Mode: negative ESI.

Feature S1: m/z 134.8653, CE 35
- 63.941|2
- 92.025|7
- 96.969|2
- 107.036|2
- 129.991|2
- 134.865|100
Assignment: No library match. Formula: undetermined. Eluted at 0.0 min.

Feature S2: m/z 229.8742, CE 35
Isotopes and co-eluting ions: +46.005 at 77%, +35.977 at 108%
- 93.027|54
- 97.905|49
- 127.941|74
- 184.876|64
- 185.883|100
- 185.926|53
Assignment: Reads as inorganic or metal-containing ion. Eluted at 0.1 min.

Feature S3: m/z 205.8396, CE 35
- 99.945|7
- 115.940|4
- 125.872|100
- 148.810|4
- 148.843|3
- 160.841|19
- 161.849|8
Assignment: Reads as inorganic or metal-containing ion. Eluted at 0.4 min.

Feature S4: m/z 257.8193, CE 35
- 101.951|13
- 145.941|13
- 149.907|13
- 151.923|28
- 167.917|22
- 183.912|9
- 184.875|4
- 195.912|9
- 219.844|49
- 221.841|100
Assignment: Reads as inorganic or metal-containing ion. Eluted at 0.4 min.

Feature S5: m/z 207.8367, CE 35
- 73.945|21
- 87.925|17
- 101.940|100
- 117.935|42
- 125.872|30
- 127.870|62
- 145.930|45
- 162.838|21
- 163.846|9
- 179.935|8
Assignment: Reads as inorganic or metal-containing ion. The spectrum may be mixed. Eluted at 0.5 min.

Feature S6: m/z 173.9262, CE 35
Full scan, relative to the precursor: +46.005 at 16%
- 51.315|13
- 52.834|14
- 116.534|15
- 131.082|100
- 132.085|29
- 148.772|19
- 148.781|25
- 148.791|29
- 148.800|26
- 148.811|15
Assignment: Reads as inorganic or metal-containing ion. This scan alone may not settle the call. Eluted at 0.6 min.

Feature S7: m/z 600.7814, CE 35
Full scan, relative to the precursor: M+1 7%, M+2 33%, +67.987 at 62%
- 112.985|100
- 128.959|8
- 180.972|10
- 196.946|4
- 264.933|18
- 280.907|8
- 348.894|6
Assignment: Reads as inorganic or metal-containing ion. Eluted at 0.6 min.

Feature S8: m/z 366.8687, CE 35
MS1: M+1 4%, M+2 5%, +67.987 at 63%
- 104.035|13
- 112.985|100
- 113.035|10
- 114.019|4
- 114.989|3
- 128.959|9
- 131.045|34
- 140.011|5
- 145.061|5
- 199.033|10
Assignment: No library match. Formula: undetermined. Eluted at 0.6 min.

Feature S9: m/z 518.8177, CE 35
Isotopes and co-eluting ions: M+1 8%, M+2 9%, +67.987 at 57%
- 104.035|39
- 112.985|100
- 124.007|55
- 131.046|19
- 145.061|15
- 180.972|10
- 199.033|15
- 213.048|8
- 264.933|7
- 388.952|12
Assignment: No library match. Formula: undetermined. Eluted at 0.7 min.

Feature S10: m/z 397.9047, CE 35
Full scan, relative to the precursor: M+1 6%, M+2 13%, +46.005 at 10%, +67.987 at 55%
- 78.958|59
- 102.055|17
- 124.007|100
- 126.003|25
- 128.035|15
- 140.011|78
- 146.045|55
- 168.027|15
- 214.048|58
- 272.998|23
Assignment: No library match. Formula: undetermined. Eluted at 0.7 min.

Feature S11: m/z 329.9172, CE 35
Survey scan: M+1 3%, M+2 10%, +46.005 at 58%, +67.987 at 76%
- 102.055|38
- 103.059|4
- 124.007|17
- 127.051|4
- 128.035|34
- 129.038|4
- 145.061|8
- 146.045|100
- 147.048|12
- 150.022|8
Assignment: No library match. Formula: undetermined. Eluted at 0.7 min.

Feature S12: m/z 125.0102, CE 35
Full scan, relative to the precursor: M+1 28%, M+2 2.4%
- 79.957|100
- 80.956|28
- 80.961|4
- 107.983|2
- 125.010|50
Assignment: [M-H]- of C2H7NO3S, probably Taurine, NCCS(=O)(=O)O. What was isolated is the M+1 isotope of that ion. Eluted at 0.7 min.

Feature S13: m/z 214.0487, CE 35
- 78.958|58 "O3P-"
- 88.040|16 "C3H6NO2-"
- 100.040|12 "C4H6NO2-"
- 102.055|56 "C4H8NO2-"
- 128.035|45 "C5H6NO3- (H7O3P lost)"
- 140.011|29 "C2H7NO4P- (C3H6O2 lost)"
- 146.045|100
- 152.995|12 "C3H6O5P- (C2H7NO lost)"
- 168.027|43
- 214.048|30 "C5H13NO6P- precursor"
Assignment: Ion formula C5H13NO6P-; adduct and structure open. The spectrum may be mixed. Eluted at 0.7 min.

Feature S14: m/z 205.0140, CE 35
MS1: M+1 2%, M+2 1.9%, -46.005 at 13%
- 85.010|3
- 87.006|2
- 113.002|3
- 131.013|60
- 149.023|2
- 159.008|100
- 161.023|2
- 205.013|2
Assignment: Reads as inorganic or metal-containing ion. This scan alone may not settle the call. Eluted at 0.8 min.

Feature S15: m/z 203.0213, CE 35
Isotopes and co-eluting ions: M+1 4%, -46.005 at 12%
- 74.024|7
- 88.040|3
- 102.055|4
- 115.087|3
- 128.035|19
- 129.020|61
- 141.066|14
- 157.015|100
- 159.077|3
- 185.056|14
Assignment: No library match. Formula: undetermined. Neutral losses: CH2O2 to 157.015, C2H2O3 to 129.020. Eluted at 0.8 min.

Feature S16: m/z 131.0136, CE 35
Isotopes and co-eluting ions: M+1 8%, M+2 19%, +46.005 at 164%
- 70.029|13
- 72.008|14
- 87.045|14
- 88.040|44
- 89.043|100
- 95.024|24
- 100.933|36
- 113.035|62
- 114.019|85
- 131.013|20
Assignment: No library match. Formula: undetermined. Eluted at 0.8 min.

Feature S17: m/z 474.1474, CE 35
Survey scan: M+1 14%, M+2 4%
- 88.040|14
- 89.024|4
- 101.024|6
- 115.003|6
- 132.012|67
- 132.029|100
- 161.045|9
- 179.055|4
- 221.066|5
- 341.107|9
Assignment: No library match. Formula: undetermined. Eluted at 0.8 min.

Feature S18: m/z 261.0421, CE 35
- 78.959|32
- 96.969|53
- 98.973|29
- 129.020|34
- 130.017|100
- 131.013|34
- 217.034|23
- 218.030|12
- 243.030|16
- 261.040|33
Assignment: The ion at 130.017 would be the monomer if this is a proton-bound dimer. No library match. Formula: undetermined. Neutral losses: H2O to 243.030. Eluted at 0.8 min.

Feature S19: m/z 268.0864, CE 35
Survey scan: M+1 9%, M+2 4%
- 96.969|2
- 132.012|100 "C4H6NO2S-"
Assignment: Ion formula probably C9H18NO6S-. Eluted at 0.8 min.

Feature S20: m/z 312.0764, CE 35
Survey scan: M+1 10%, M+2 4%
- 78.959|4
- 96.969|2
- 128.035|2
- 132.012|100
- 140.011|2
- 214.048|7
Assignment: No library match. Tentative formulas, best first: C10H18NO8S-, score 0.59. Neutral losses: C6H12O6 to 132.012. Eluted at 0.8 min.

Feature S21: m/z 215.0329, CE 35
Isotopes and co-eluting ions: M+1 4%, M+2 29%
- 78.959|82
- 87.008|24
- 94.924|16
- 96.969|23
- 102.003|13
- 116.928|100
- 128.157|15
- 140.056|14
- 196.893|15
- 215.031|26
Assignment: Ion formula C5H12O7P-; adduct and structure open. Some main peaks are unassigned, so the spectrum may be mixed. Eluted at 0.9 min.

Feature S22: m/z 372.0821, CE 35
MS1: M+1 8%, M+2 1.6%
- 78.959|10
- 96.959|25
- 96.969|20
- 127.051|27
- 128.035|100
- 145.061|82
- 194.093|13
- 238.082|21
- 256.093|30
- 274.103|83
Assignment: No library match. Formula: undetermined. Neutral losses: H3PO4 to 274.103. Eluted at 0.9 min.

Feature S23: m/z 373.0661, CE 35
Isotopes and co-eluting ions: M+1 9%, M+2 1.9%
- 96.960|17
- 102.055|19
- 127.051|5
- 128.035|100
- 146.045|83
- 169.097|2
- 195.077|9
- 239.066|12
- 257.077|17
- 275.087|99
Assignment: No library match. Formula: undetermined. Neutral losses: H3PO4 to 275.087. Eluted at 1.1 min.

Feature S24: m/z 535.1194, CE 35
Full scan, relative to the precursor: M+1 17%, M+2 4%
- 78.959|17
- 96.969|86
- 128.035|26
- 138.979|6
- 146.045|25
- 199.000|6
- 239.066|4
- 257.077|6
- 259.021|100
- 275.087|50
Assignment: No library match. Tentative formulas, best first: C16H28N2O16P-, score 0.74. Top candidate: [M-H]- of C16H29N2O16P. If C16H28N2O16P-: main product ions: 259.021 C6H12O9P-, 257.077 C10H13N2O6-, 239.066 C10H11N2O5-, 199.000 C4H8O7P-, 146.045 C5H8NO4-, 138.979 C2H4O5P-, 128.035 C5H6NO3-, 96.969 H2O4P-, 78.959 O3P-. Eluted at 1.1 min.

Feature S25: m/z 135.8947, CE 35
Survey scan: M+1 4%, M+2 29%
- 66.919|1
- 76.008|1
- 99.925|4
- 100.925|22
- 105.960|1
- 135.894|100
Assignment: Reads as inorganic or metal-containing ion. Eluted at 1.1 min.

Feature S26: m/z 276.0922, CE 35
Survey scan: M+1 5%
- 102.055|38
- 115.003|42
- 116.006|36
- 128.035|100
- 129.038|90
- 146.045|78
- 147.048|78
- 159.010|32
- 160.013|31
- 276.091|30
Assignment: Ion formula C10H15N2O7-; adduct and structure open. What was isolated is the M+1 isotope of that ion. Eluted at 1.1 min.

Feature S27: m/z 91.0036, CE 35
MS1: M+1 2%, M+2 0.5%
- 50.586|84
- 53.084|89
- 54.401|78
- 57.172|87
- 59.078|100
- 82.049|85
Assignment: Ion formula probably C2H3O4-. Some main peaks are unassigned, so the spectrum may be mixed. Eluted at 1.2 min.

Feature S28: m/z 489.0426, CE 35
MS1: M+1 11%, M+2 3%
- 78.958|20 "O3P-"
- 96.969|100 "H2O4P-"
- 138.979|9 "C2H4O5P-"
- 168.990|3
- 176.935|2
- 194.946|5
- 199.000|3
- 229.011|32 "C5H10O8P-"
- 259.021|60 "C6H12O9P-"
- 489.039|2 "C11H23O17P2- precursor"
Assignment: Ion formula probably C11H23O17P2-. This ion alone may not settle the call. Eluted at 1.2 min.

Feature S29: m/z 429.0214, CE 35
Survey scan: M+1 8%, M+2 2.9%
- 78.958|23 "O3P-"
- 96.969|100 "H2O4P-"
- 138.979|6 "C2H4O5P-"
- 168.990|6 "C3H6O6P-"
- 199.000|5 "C4H8O7P-"
- 229.011|3
- 259.021|100 "C6H12O9P-"
Assignment: Ion C9H19O15P2-, likely [M-H]- of C9H20O15P2; structure open. Likely class: Organooxygen compounds. Eluted at 1.2 min.
Possible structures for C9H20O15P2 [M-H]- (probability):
- O=C(C(O)C(O)C(O)COP(=O)(O)O)C(O)C(O)C(O)COP(=O)(O)O (in silico), p=0.23
- not listed, p=0.77

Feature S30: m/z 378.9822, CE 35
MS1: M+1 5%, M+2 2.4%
- 78.958|33 "O3P-"
- 87.008|3
- 96.969|100 "H2O4P-"
- 138.979|6 "C2H4O5P-"
- 168.990|4 "C3H6O6P-"
- 191.018|3
- 198.917|11
- 199.000|4 "C4H8O7P-"
- 259.021|52
- 378.980|7 "C6H14NaO13P2- precursor"
Assignment: Ion C6H14NaO13P2-, likely [M+Na-2H]- of C6H16O13P2; structure open. This ion alone may not settle the call. Eluted at 1.3 min.

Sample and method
Source: Homo sapiens
Mass spectrometer: Thermo Fusion Tribrid Orbitrap
Study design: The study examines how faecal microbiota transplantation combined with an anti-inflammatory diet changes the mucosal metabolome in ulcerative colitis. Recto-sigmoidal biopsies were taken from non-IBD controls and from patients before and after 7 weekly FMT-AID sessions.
Clinical group: ulcerative colitis
Material: colon biopsy
Treatment: before FMT-AID
This injection: chromatography: Reversed phase; ACQUITY UPLC CSH C18 (100 x 1 mm, 1.7 um); sample source: Biopsy
Dataset: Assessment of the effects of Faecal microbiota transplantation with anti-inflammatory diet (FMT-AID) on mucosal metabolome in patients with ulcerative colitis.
